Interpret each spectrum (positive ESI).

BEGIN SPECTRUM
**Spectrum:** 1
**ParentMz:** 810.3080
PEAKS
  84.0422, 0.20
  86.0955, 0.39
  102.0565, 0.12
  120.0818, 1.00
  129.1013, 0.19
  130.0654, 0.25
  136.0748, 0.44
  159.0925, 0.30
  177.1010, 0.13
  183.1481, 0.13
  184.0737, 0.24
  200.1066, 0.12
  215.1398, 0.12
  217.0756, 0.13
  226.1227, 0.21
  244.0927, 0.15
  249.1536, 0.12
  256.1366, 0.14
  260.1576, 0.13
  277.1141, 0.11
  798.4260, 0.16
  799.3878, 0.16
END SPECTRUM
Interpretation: Low-mass fragments fit 130.0654 C9H8N+, 86.0955 C5H12N+. Commonly read as 130.0654 (indole methylene), though other structures fit. Retention time: 352 s.

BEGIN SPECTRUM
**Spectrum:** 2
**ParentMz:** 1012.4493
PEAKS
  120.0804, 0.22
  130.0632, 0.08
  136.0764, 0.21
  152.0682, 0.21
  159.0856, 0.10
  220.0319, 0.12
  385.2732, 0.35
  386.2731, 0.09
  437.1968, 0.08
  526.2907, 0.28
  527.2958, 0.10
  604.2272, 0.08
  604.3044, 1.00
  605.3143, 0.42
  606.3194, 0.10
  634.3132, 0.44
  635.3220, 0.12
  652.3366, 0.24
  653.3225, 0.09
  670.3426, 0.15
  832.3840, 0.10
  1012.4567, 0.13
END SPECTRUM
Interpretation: Low-mass fragments fit 120.0804 C8H10N+. Commonly read as 120.0804 (phenylalanine immonium), though other structures fit. Retention time: 359 s.

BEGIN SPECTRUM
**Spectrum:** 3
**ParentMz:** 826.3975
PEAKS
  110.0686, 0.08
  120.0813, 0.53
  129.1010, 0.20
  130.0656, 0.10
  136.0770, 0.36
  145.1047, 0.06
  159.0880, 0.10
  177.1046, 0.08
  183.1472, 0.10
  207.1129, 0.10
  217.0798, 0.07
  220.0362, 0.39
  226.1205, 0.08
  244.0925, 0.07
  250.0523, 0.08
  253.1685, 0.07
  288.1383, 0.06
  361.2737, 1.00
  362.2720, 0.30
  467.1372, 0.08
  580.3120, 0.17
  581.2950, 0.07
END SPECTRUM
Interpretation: No confident match or formula. Retention time: 359 s.

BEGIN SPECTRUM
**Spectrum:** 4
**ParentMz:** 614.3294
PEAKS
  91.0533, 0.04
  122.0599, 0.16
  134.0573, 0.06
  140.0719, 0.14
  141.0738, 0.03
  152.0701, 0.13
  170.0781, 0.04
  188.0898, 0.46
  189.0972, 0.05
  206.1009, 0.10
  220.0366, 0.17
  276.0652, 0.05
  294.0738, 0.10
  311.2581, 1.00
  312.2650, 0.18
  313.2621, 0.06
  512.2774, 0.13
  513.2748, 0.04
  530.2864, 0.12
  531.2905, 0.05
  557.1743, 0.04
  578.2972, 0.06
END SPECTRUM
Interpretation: Best ion formula, uncertain: C27H53NO12P+. Retention time: 361 s.
Peak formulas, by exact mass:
m/z 122.0599 C7H8NO+
m/z 152.0701 C8H10NO2+
m/z 206.1009 C8H16NO5+
m/z 220.0366 C7H11NO5P+
m/z 276.0652 C17H10NO3+
m/z 294.0738 C10H17NO7P+
m/z 311.2581 C19H35O3+
m/z 512.2774 C26H43NO7P+ (loss of CH10O5)
m/z 530.2864 C26H45NO8P+ (loss of CH8O4)
Ranked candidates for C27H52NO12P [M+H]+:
CCCCCCC=CCCCCCCCC(=O)OCC(O)COP(=O)(O)OCCNCC1(O)OCC(O)C(O)C1O (in silico) 0.09
CCCCCCC=CCCCCCCCC(=O)OC(CO)COP(=O)(O)OCCNCC1(O)OCC(O)C(O)C1O (in silico) 0.04
none of these 0.87

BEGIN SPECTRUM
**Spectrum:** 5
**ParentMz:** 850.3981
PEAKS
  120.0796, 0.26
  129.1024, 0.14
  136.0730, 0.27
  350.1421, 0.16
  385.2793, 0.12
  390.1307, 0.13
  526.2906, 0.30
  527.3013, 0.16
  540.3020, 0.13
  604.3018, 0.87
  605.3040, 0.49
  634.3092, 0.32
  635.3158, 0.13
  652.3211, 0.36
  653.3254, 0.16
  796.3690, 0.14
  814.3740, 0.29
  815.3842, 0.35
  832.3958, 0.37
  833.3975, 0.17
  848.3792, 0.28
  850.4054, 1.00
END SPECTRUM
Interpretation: Mass differences fit 2 H2O to 814.3740, C12H20O10 to 526.2906. Low-mass fragments fit 129.1024 C6H13N2O+. Retention time: 363 s.

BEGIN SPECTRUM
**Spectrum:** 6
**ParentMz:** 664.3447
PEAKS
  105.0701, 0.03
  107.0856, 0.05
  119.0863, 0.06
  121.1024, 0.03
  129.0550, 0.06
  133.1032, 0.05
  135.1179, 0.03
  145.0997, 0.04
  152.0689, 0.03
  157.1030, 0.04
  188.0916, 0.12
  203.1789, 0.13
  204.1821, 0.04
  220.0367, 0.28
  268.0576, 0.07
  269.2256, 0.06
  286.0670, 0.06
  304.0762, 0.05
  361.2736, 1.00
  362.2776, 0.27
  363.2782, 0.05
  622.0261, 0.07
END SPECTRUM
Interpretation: Ion C31H55NO12P+, likely [M+H]+ of C31H54NO12P; structure open. Retention time: 368 s.
Peak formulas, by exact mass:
m/z 107.0856 C8H11+
m/z 129.0550 C6H9O3+
m/z 188.0916 C8H14NO4+
m/z 203.1789 C15H23+
m/z 220.0367 C7H11NO5P+
m/z 268.0576 C8H15NO7P+
m/z 269.2256 C20H29+
m/z 286.0670 C8H17NO8P+
m/z 361.2736 C23H37O3+
Ranked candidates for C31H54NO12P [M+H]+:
CCCCCC=CCC=CCC=CCC=CCCCC(=O)OC(CO)COP(=O)(O)OCCNCC1(O)OCC(O)C(O)C1O (in silico) 0.15
CCCCCC=CCC=CCC=CCC=CCCCC(=O)OCC(O)COP(=O)(O)OCCNCC1(O)OCC(O)C(O)C1O (in silico) 0.05
none of these 0.80

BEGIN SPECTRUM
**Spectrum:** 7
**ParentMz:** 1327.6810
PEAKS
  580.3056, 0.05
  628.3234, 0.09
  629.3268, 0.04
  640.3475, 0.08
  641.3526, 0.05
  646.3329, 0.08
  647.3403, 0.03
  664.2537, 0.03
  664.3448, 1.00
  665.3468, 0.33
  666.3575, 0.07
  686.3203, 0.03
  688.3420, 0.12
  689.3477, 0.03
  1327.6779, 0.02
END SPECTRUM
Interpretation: Best ion formula, uncertain: C62H109N2O24P2+. Another ion of the same compound would help confirm this. Much of the strong signal is not assigned to this ion. Retention time: 373 s.

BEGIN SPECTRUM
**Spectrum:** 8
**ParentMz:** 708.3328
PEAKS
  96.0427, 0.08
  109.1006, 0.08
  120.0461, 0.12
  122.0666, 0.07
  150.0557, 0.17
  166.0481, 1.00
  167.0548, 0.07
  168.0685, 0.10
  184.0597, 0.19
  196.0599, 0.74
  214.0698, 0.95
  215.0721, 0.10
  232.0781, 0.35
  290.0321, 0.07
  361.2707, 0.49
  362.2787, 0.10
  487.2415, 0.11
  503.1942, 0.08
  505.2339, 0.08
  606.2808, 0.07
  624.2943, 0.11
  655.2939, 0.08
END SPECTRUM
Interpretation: Best ion formula, uncertain: C30H56NNaO14P+. Another ion of the same compound would help confirm this. Retention time: 376 s.
Peak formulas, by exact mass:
m/z 96.0427 C3H7NNaO+
m/z 109.1006 C8H13+
m/z 167.0548 C5H11O6+
m/z 184.0597 C8H10NO4+
m/z 196.0599 C9H10NO4+
m/z 214.0698 C9H12NO5+
m/z 232.0781 C7H15NNaO6+
m/z 361.2707 C21H38NaO3+
m/z 487.2415 C22H41NaO8P+
m/z 505.2339 C27H38O7P+

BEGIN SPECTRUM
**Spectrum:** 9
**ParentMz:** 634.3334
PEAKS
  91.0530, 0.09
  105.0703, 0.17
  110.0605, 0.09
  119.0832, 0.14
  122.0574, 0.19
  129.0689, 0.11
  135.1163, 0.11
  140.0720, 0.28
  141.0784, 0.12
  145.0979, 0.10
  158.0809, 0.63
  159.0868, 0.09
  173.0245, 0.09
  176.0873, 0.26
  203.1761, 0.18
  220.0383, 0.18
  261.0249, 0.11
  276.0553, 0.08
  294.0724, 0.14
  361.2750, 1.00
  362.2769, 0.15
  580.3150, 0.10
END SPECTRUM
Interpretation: Best ion formula, uncertain: C35H49NNaO8+. Retention time: 379 s.
Peak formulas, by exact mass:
m/z 91.0530 C7H7+
m/z 105.0703 C8H9+
m/z 110.0605 C6H8NO+
m/z 122.0574 C5H9NNaO+
m/z 129.0689 C10H9+
m/z 135.1163 C10H15+
m/z 158.0809 C7H12NO3+
m/z 294.0724 C15H13NNaO4+
m/z 361.2750 C26H35N+•

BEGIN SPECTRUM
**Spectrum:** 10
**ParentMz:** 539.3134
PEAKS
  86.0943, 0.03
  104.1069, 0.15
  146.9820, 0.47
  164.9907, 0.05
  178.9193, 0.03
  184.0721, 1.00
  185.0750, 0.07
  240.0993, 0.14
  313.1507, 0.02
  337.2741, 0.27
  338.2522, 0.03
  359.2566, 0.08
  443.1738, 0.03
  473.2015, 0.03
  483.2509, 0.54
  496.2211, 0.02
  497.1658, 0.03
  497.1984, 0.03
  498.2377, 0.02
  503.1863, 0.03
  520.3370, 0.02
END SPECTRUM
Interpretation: Mass differences fit C4H8 to 483.2509. Low-mass fragments fit 104.1069 C5H14NO+. Retention time: 382 s.

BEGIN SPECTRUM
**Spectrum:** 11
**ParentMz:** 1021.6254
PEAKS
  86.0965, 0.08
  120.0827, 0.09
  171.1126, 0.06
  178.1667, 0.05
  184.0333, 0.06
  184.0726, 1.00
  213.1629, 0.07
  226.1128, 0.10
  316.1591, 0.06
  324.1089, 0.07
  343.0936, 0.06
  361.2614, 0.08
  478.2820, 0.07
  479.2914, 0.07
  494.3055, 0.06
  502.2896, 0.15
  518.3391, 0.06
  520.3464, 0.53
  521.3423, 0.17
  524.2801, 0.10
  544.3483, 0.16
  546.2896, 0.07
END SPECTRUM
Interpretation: Low-mass fragments fit 171.1126 C8H15N2O2+, 86.0965 C5H12N+. Retention time: 384 s.

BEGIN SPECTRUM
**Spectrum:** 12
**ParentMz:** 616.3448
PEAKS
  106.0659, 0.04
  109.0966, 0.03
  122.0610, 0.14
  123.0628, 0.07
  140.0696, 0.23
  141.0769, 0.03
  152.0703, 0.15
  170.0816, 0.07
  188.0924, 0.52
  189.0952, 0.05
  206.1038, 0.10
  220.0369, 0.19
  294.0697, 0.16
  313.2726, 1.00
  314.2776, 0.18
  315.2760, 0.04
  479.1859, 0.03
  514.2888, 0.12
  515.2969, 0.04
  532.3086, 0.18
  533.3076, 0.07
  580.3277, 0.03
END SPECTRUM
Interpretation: Ion C27H55NO12P+, likely [M+H]+ of C27H54NO12P; structure open. Likely class: Glycerophospholipids. Retention time: 385 s.
Peak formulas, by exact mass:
m/z 140.0696 C7H10NO2+
m/z 152.0703 C8H10NO2+
m/z 170.0816 C8H12NO3+
m/z 220.0369 C7H11NO5P+
m/z 313.2726 C19H37O3+
m/z 533.3076 C23H50O11P+ (loss of C4H5NO)
Ranked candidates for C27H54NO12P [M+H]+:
CCCCCCCCCCCCCCCC(=O)OCC(O)COP(=O)(O)OCCNCC1(O)OCC(O)C(O)C1O 0.41
CCCCCCCCCCCCCCCC(=O)OC(CO)COP(=O)(O)OCCNCC1(O)OCC(O)C(O)C1O 0.13
none of these 0.46

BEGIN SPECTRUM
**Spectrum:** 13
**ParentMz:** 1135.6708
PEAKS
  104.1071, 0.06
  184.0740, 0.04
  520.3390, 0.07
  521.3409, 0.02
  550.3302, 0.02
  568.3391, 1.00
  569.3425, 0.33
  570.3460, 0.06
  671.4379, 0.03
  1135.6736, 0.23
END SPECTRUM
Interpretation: Composition C60H101N2O14P2+; not identified further. Much of the strong signal is not assigned to this ion. Retention time: 386 s.

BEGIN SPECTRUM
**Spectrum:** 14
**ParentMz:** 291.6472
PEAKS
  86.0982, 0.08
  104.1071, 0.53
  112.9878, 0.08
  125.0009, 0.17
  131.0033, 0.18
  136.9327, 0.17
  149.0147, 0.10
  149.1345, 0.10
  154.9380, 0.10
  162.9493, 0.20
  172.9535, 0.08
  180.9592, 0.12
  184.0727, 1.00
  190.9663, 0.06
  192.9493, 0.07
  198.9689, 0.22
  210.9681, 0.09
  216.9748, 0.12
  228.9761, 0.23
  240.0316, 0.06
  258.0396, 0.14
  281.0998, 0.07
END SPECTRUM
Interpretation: No annotation. Retention time: 388 s.

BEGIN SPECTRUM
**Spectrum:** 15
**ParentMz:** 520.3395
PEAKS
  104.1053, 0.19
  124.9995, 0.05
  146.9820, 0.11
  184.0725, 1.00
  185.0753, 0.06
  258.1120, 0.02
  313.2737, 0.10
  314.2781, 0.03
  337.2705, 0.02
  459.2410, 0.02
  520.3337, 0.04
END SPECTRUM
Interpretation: A weak lead: LPC 18:2, C26H50NO7P, [M+H]+. Retention time: 394 s.
Peak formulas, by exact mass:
m/z 124.9995 C2H6O4P+
m/z 184.0725 C5H15NO4P+
m/z 313.2737 C19H37O3+
m/z 520.3337 C26H51NO7P+ (precursor)

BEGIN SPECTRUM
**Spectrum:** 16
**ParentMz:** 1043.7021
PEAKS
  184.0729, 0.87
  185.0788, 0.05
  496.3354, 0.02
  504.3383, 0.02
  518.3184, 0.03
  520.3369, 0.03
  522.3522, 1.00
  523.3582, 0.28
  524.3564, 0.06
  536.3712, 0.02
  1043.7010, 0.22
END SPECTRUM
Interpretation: Composition C52H105N2O14P2+; not identified further. Much of the strong signal is not assigned to this ion. Retention time: 404 s.

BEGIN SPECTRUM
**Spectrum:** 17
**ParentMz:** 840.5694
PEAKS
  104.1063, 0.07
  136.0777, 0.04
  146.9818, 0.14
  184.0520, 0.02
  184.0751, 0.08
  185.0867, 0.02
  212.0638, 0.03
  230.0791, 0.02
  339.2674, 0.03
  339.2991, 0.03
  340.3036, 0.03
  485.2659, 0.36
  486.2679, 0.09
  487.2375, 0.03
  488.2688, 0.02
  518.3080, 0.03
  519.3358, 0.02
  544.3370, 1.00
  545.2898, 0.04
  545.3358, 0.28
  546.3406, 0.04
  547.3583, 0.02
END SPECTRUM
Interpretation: Best ion formula, uncertain: C46H83NO10P+. A better scan would help confirm this. Retention time: 405 s.
Peak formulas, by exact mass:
m/z 104.1063 C5H14NO+
m/z 184.0751 C12H10NO+
m/z 485.2659 C25H42O7P+
m/z 544.3370 C28H51NO7P+
m/z 545.3358 C31H47NO7+•

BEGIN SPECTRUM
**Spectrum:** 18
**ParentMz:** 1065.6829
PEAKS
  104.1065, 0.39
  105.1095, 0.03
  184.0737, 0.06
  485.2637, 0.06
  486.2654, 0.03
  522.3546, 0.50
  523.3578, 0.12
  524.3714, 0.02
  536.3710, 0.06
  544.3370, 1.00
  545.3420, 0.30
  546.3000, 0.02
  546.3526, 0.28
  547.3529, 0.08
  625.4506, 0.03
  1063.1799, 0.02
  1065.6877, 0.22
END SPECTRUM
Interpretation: Composition C52H104N2NaO14P2+; not identified further. Much of the strong signal is not assigned to this ion. Retention time: 410 s.

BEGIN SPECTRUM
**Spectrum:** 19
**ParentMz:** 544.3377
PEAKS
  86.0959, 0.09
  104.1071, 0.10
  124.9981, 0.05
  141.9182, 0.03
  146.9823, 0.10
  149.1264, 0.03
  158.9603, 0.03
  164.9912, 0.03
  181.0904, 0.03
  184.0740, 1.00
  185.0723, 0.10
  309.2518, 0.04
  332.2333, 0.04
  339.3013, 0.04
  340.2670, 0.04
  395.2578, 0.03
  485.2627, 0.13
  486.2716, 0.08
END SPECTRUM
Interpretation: Composition C28H51NO7P+; not identified further. A better scan would help confirm this. Retention time: 418 s.

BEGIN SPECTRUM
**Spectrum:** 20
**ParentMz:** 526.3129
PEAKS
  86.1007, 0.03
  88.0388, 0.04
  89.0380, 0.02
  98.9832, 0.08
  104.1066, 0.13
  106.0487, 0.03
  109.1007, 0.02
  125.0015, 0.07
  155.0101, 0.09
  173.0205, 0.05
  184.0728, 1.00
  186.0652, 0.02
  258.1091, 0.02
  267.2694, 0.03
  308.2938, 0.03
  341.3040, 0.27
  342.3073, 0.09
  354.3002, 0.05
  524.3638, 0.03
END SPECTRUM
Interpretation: A weak lead: LPS 18:0, C24H48NO9P, [M+H]+. Retention time: 439 s.
Peak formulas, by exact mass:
m/z 98.9832 H4O4P+
m/z 104.1066 C5H14NO+
m/z 155.0101 C3H8O5P+
m/z 173.0205 C3H10O6P+
m/z 184.0728 C5H15NO4P+
m/z 341.3040 C21H41O3+ (loss of C3H8NO6P)
m/z 354.3002 C21H40NO3+ (loss of C3H9O6P)

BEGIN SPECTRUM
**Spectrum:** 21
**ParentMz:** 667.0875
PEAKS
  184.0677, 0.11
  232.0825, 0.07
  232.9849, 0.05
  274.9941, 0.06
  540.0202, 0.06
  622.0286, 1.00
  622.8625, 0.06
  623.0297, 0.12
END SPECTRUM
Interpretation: Mass differences fit C2H7N to 622.0286. Retention time: 459 s.

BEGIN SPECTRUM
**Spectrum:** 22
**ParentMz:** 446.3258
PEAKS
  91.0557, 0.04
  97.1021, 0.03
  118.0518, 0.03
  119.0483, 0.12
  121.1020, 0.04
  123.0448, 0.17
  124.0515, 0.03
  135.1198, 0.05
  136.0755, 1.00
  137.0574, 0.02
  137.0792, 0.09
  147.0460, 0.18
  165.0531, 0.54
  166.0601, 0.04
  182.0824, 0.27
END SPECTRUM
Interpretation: Best ion formula, uncertain: C27H44NO4+. The call may need more than this one scan. Retention time: 476 s.

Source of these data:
Organism or sample type: Mus musculus
Instrument: maXis
Sample metadata: treatment: antibiotics and bile acid gavage; material: liver
Title: Antibiotic Mice Liver data
